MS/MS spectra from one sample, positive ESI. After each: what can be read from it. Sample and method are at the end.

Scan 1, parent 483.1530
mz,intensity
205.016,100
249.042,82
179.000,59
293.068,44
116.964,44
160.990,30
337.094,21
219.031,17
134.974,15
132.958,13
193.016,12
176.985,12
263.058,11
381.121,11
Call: Likely iron adduct ion: FeC18H35O11+. Confidence 0.83. CE 60.

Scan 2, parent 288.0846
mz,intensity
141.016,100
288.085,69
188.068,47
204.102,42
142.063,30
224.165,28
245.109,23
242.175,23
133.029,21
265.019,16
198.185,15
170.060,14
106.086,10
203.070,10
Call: Ion formula probably C13H15NNaO5+. Confidence 0.80. CE 30.
Peak assignments: 288.085 C13H15NNaO5+ (precursor); 204.102 C12H14NO2+ loss of CHNaO3; 203.070 C12H11O3+ loss of CH4NNaO2; 188.068 C9H11NNaO2+ loss of C4H4O3; 170.060 C11H8NO+ loss of C2H7NaO4; 142.063 C8H9NNa+ loss of C5H6O5; 141.016 C4H6NaO4+ loss of C9H9NO; 133.029 C8H5O2+ loss of C5H10NNaO3

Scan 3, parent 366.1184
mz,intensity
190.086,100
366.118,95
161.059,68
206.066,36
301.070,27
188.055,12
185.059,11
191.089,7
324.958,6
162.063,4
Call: Ion formula probably C17H20NO8+. Confidence 0.71. CE 10.
Peak assignments: 366.118 C17H20NO8+ (precursor); 301.070 C16H13O6+ loss of CH7NO2; 206.066 C7H12NO6+ loss of C10H8O2; 190.086 C11H12NO2+ loss of C6H8O6; 188.055 C7H10NO5+ loss of C10H10O3; 185.059 C12H9O2+ loss of C5H11NO6; 161.059 C10H9O2+

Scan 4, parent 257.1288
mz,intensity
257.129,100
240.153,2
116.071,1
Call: Ion formula probably C15H17N2O2+. This scan alone may not settle the call. CE 10.

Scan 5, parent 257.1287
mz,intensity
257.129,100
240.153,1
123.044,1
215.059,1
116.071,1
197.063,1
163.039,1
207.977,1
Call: Ion formula probably C15H17N2O2+. This scan alone may not settle the call. CE 15.

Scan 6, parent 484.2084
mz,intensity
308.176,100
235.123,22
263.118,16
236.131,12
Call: Likely formula C25H29N3O7 ([M+H]+, ion C25H30N3O7+). Confidence 0.88. CE 50.
Peak assignments: 308.176 C19H22N3O+ loss of C6H8O6; 263.118 C17H15N2O+; 236.131 C16H16N2+•; 235.123 C16H15N2+
Ranked candidates for C25H29N3O7 [M+H]+: CCN(C(=O)Cc1c(-c2ccc(C)cc2)nc2ccc(C)cn12)C1OC(C(=O)O)C(O)C(O)C1O (in silico) 0.23; other 0.77

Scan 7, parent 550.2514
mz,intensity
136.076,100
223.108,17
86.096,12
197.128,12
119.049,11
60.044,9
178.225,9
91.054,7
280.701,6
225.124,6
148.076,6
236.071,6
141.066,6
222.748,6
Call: Likely formula C25H35N5O9 ([M+H]+, ion C25H36N5O9+). Class: Polypeptides. This scan alone may not settle the call. Confidence 0.92. CE 50.
Peak assignments: 236.071 C15H10NO2+; 225.124 C11H17N2O3+; 223.108 C11H15N2O3+; 197.128 C10H17N2O2+; 148.076 C9H10NO+; 141.066 C6H9N2O2+; 136.076 C8H10NO+; 119.049 C8H7O+; 91.054 C7H7+; 86.096 C5H12N+; 60.044 C2H6NO+
Ranked candidates for C25H35N5O9 [M+H]+: CC(C)CC(NC(=O)C1CCC(=O)N1)C(=O)NC(CO)C(=O)NC(Cc1ccc(O)cc1)C(=O)NCC(=O)O (in silico) 0.11; CCC(C)C(NC(=O)C1CCC(=O)N1)C(=O)NC(CO)C(=O)NC(Cc1ccc(O)cc1)C(=O)NCC(=O)O (in silico) 0.04; other 0.85

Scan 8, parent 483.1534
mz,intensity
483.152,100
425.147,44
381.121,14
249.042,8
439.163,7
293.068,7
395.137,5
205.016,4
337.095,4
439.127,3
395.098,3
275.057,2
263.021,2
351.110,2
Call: Likely iron adduct ion: FeC18H35O11+. Confidence 0.54. CE 30.

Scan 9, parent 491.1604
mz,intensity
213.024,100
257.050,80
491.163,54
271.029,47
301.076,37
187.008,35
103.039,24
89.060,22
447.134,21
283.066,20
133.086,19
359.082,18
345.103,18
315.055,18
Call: Precursor loses C6H10O4 to 345.103. Fragments with one fitting formula: 133.086 C6H13O3+, 103.039 C4H7O3+, 89.060 C4H9O2+. Often a marker: 133.086 (polyethylene glycol unit), 89.060 (polyethylene glycol unit); isomers are possible. Candidate ion formulas, none certain: C23H33Cl2O7+ (100% of fragment height). CE 30.

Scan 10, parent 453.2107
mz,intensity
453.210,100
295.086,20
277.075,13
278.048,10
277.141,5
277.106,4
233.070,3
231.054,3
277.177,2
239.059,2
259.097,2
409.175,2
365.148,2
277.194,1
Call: Ion formula C18H38KO10+; adduct and structure open. This ion alone may not settle the call. CE 30.

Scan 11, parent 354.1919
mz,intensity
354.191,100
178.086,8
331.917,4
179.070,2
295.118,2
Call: Likely formula C18H27NO6 ([M+H]+, ion C18H28NO6+). This scan alone may not settle the call. Confidence 0.89. CE 10.
Peak assignments: 354.191 C18H28NO6+ (precursor); 295.118 C15H19O6+ loss of C3H9N; 179.070 C10H11O3+ loss of C8H17NO3; 178.086 C10H12NO2+ loss of C8H16O4

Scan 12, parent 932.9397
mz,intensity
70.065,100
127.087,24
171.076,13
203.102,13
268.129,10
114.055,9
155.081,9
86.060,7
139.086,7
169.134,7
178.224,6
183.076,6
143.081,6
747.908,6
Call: Fragments with one fitting formula: 169.134 C9H17N2O+, 155.081 C7H11N2O2+, 127.087 C6H11N2O+, 114.055 C5H8NO2+, 86.060 C4H8NO+, 70.065 C4H8N+. Often a marker: 70.065 (proline immonium); isomers are possible. CE 60.

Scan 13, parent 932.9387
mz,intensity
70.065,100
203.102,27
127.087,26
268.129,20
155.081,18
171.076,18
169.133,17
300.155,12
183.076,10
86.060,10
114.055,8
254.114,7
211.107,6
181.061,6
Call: Fragments with one fitting formula: 171.076 C7H11N2O3+, 169.133 C9H17N2O+, 155.081 C7H11N2O2+, 127.087 C6H11N2O+, 114.055 C5H8NO2+, 86.060 C4H8NO+, 70.065 C4H8N+. Often a marker: 70.065 (proline immonium); isomers are possible. CE 50.

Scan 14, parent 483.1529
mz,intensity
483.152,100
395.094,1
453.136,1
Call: Likely iron adduct ion: FeC18H35O11+. This scan alone may not settle the call. Confidence 0.81. CE 15.

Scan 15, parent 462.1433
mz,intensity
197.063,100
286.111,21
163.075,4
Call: Likely formula C19H27NO10S ([M+H]+, ion C19H28NO10S+). Confidence 0.73. CE 30.
Peak assignments: 286.111 C13H20NO4S+ loss of C6H8O6; 197.063 C10H13O2S+; 163.075 C10H11O2+

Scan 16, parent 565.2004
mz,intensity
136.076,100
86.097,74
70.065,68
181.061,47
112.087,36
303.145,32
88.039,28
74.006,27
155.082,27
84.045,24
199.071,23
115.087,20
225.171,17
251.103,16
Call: Fragments with one fitting formula: 155.082 C7H11N2O2+, 136.076 C8H10NO+, 115.087 C5H11N2O+, 112.087 C5H10N3+, 88.039 C3H6NO2+, 86.097 C5H12N+, 84.045 C4H6NO+, 70.065 C4H8N+. Often a marker: 136.076 (tyrosine immonium), 86.097 (leucine or isoleucine immonium), 84.045 (glutamate or glutamine fragment); isomers are possible. CE 50.

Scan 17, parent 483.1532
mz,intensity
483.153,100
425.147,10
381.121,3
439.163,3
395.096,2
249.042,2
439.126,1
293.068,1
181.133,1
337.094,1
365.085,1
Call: Likely iron adduct ion: FeC18H35O11+. Confidence 0.54. CE 25.

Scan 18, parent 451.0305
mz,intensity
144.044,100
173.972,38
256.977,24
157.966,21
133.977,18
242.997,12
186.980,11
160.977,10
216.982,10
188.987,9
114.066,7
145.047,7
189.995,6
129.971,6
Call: Reads as inorganic or metal-containing ion. Confidence 0.65. CE 50.

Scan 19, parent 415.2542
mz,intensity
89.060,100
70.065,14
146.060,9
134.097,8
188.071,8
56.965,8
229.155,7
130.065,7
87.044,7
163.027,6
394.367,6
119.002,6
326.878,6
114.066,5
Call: Fragments with one fitting formula: 146.060 C9H8NO+, 134.097 C9H12N+, 130.065 C9H8N+, 114.066 C4H8N3O+, 89.060 C4H9O2+, 87.044 C4H7O2+, 70.065 C4H8N+. Often a marker: 89.060 (polyethylene glycol unit); isomers are possible. CE 50.

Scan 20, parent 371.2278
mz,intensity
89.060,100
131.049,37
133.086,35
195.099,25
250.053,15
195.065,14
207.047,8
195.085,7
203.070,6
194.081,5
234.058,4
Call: Likely Octaethylene glycol, OCCOCCOCCOCCOCCOCCOCCOCCO or a close isomer (C16H34O9, [M+H]+). Confidence 0.78. CE 30.
Peak assignments: 195.065 C10H11O4+ loss of C6H24O5; 133.086 C6H13O3+; 131.049 C9H7O+; 89.060 C4H9O2+
Ranked candidates for C16H34O9 [M+H]+: Octaethylene glycol, OCCOCCOCCOCCOCCOCCOCCOCCO 0.27; other 0.73

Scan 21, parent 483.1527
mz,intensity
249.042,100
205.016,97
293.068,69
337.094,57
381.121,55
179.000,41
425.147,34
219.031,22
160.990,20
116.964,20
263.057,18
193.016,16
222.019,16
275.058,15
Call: Likely iron adduct ion: FeC18H35O11+. Confidence 0.83. CE 50.

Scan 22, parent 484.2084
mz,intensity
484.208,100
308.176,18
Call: Likely formula C25H29N3O7 ([M+H]+, ion C25H30N3O7+). This scan alone may not settle the call. Confidence 0.82. CE 15.
Peak assignments: 484.208 C25H30N3O7+ (precursor); 308.176 C19H22N3O+ loss of C6H8O6
Ranked candidates for C25H29N3O7 [M+H]+: CCN(C(=O)Cc1c(-c2ccc(C)cc2)nc2ccc(C)cn12)C1OC(C(=O)O)C(O)C(O)C1O (in silico) 0.18; other 0.82

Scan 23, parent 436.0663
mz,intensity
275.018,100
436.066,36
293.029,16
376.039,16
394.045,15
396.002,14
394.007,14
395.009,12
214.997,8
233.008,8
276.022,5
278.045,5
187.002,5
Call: Candidate ion formulas, none certain: C14H18N3O11S+ (66% of fragment height). CE 10.

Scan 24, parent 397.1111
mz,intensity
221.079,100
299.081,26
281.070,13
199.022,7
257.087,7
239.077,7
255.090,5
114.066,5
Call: Likely formula C16H22O10 ([M+Na]+, ion C16H22NaO10+). This scan alone may not settle the call. Confidence 0.70. CE 30.
Peak assignments: 257.087 C8H17O9+ loss of C8H5NaO; 239.077 C8H15O8+ loss of C8H7NaO2; 221.079 C10H14NaO4+ loss of C6H8O6; 199.022 C6H8NaO6+ loss of C10H14O4

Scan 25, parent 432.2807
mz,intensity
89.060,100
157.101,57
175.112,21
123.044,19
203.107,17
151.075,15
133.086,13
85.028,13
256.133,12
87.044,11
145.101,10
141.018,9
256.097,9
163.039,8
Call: [M+NH4]+ of C18H38O10, probably Nonaethylene glycol, OCCOCCOCCOCCOCCOCCOCCOCCOCCO. Class: Organooxygen compounds. This scan alone may not settle the call. Confidence 0.86. CE 50.
Peak assignments: 203.107 C13H15O2+; 175.112 C12H15O+; 163.039 C9H7O3+; 157.101 C12H13+; 151.075 C9H11O2+; 145.101 C11H13+; 141.018 C6H5O4+; 133.086 C6H13O3+ from *CCOCCOCCO; 123.044 C7H7O2+; 89.060 C4H9O2+ from *CCOCCO; 87.044 C4H7O2+; 85.028 C4H5O2+
Ranked candidates for C18H38O10 [M+NH4]+: Nonaethylene glycol, OCCOCCOCCOCCOCCOCCOCCOCCOCCO 0.86; other 0.14

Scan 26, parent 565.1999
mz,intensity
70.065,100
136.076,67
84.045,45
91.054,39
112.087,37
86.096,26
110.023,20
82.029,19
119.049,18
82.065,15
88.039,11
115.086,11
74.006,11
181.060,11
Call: Fragments with one fitting formula: 136.076 C8H10NO+, 119.049 C8H7O+, 115.086 C5H11N2O+, 112.087 C5H10N3+, 110.023 C5H4NO2+, 91.054 C7H7+, 88.039 C3H6NO2+, 86.096 C5H12N+, 84.045 C4H6NO+, 82.065 C5H8N+, 82.029 C4H4NO+, 70.065 C4H8N+. Often a marker: 136.076 (tyrosine immonium), 91.054 (benzyl or tropylium), 86.096 (leucine or isoleucine immonium); isomers are possible. CE 80.

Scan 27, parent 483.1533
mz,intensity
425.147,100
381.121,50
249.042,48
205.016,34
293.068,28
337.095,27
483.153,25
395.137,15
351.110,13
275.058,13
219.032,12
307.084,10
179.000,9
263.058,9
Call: Likely iron adduct ion: FeC18H35O11+. Confidence 0.54. CE 40.

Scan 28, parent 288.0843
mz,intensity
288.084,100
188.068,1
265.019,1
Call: Ion formula probably C13H15NNaO5+. This scan alone may not settle the call. Confidence 0.79. CE 10.
Peak assignments: 288.084 C13H15NNaO5+ (precursor); 188.068 C9H11NNaO2+ loss of C4H4O3

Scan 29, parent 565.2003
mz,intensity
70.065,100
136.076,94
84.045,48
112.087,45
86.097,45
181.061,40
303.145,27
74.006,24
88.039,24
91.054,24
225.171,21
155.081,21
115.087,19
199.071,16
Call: Fragments with one fitting formula: 155.081 C7H11N2O2+, 136.076 C8H10NO+, 115.087 C5H11N2O+, 112.087 C5H10N3+, 91.054 C7H7+, 88.039 C3H6NO2+, 86.097 C5H12N+, 84.045 C4H6NO+, 70.065 C4H8N+. Often a marker: 136.076 (tyrosine immonium), 91.054 (benzyl or tropylium), 86.097 (leucine or isoleucine immonium); isomers are possible. Candidate ion formulas, none certain: C21H33N4O14+ (95% of fragment height). CE 60.

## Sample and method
Source given for the study: Homo sapiens
Data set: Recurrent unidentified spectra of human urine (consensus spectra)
